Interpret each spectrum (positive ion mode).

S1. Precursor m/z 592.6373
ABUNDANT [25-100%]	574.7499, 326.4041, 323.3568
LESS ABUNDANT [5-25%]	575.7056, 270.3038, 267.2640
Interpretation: Best ion formula, uncertain: C40H82NO+. This scan alone may not settle the call. Eluted at 29.4 min.

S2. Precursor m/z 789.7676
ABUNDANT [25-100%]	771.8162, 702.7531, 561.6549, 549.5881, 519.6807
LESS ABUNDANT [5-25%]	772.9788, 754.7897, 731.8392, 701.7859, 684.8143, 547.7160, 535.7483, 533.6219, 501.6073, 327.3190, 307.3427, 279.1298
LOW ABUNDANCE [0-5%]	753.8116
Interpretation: Best ion formula, uncertain: C52H101O4+. This ion alone may not settle the call. Eluted at 29.4 min.

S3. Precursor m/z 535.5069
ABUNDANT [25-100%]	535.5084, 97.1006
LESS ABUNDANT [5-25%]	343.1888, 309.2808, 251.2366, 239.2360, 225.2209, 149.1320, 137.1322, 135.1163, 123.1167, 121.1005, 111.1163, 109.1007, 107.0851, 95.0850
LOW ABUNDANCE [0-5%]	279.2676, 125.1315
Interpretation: Formula candidates: C35H67O3+ (score 0.76, explains 87%). If C35H67O3+: assigned ions: 279.2676 C19H35O+, 251.2366 C17H31O+, 239.2360 C16H31O+, 225.2209 C15H29O+, 149.1320 C11H17+, 137.1322 C10H17+, 135.1163 C10H15+, 125.1315 C9H17+, 123.1167 C9H15+, 121.1005 C9H13+, 111.1163 C8H15+, 109.1007 C8H13+, 107.0851 C8H11+, 97.1006 C7H13+, 95.0850 C7H11+. Eluted at 29.4 min.

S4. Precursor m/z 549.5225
ABUNDANT [25-100%]	549.5295, 111.1164 [C8H15+], 109.1007 [C8H13+], 97.1006 [C7H13+], 95.0850 [C7H11+]
LESS ABUNDANT [5-25%]	357.2057, 311.2936 [C20H39O2+], 163.1481 [C12H19+], 149.1321 [C11H17+], 137.1321 [C10H17+], 135.1164 [C10H15+], 125.1322 [C9H17+], 123.1166 [C9H15+], 121.1007 [C9H13+], 93.0695 [C7H9+]
LOW ABUNDANCE [0-5%]	279.2684 [C19H35O+], 151.1479 [C11H19+], 107.0853 [C8H11+]
Interpretation: Best ion formula, uncertain: C36H69O3+. (p = 0.54). Eluted at 29.5 min.

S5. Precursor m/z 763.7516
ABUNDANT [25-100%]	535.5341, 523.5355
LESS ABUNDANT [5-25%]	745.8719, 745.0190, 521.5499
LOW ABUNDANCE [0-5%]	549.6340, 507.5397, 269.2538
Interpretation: Best ion formula, uncertain: C50H99O4+. This scan alone may not settle the call. Eluted at 29.5 min.

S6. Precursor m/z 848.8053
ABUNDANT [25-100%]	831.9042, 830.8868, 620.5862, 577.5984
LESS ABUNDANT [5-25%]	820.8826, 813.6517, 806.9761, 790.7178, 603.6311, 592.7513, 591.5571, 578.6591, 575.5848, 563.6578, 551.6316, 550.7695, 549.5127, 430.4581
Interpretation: Best ion formula, uncertain: C54H106NO5+. This scan alone may not settle the call. Eluted at 29.5 min.

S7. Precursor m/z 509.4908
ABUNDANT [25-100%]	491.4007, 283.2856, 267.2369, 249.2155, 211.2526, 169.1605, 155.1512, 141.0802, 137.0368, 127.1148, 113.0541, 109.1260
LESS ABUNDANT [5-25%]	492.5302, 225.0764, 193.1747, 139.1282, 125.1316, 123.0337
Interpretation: Best ion formula, uncertain: C33H65O3+. This scan alone may not settle the call. Some main peaks are unassigned, so the spectrum may be mixed. Eluted at 29.6 min.

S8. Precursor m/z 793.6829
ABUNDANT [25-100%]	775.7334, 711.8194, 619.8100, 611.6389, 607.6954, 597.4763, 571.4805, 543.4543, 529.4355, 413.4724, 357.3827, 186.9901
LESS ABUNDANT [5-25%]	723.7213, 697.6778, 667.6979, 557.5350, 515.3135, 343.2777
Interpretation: Ion formula C56H89O2+; adduct and structure open. This scan alone may not settle the call. Some main peaks are unassigned, so the spectrum may be mixed. Eluted at 29.6 min.

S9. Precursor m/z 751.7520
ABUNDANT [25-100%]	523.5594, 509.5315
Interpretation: Best ion formula, uncertain: C49H99O4+. This scan alone may not settle the call. Some main peaks are unassigned, so the spectrum may be mixed. Eluted at 29.6 min.

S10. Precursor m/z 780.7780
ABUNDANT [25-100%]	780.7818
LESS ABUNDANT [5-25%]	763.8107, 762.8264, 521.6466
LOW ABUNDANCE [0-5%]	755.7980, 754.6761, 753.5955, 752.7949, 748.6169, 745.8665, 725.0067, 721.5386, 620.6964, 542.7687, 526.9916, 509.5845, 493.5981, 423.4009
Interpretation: Best ion formula, uncertain: C50H102NO4+. This scan alone may not settle the call. Eluted at 29.6 min.

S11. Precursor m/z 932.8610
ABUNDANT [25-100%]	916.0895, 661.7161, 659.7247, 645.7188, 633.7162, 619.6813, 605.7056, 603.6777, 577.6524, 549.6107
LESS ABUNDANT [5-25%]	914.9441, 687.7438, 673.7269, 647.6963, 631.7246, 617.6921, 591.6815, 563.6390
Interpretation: Best ion formula, uncertain: C59H114NO6+. Eluted at 29.6 min.

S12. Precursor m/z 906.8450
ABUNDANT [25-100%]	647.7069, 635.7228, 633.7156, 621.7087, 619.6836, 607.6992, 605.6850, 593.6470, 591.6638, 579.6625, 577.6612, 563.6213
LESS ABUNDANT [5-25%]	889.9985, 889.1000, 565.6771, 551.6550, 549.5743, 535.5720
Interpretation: Best ion formula, uncertain: C57H112NO6+. Eluted at 29.7 min.

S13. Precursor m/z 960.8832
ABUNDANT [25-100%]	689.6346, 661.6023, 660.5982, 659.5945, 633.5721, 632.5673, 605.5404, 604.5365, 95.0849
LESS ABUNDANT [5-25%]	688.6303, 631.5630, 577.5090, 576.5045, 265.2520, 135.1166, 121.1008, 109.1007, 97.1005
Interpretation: Best ion formula, uncertain: C61H116NO6+. The selected precursor is its M+2 isotope peak. Eluted at 29.7 min.

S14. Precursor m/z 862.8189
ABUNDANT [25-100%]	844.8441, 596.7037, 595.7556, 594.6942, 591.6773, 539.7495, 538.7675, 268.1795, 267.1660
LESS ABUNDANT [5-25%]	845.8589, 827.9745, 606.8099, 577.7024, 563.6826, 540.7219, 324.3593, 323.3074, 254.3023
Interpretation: Best ion formula, uncertain: C55H108NO5+. This scan alone may not settle the call. Eluted at 29.7 min.

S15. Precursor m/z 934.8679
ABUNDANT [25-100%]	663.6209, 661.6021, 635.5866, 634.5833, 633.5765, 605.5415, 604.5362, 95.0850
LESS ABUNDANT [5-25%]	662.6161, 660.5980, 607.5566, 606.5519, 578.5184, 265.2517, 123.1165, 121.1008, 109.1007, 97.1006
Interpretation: Best ion formula, uncertain: C59H114NO6+. The selected precursor is its M+2 isotope peak. Eluted at 29.8 min.

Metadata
Source given for the study: soil microbial community
Acquired on: LTQ Orbitrap Velos Pro
Study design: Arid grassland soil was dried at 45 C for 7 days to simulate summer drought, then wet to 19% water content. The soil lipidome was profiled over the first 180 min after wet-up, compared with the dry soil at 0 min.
Treatment: rewetting with water to 19% gravimetric water
Time: 10 min after wet-up
Method: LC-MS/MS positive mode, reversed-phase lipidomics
Material: arid grassland soil
Study: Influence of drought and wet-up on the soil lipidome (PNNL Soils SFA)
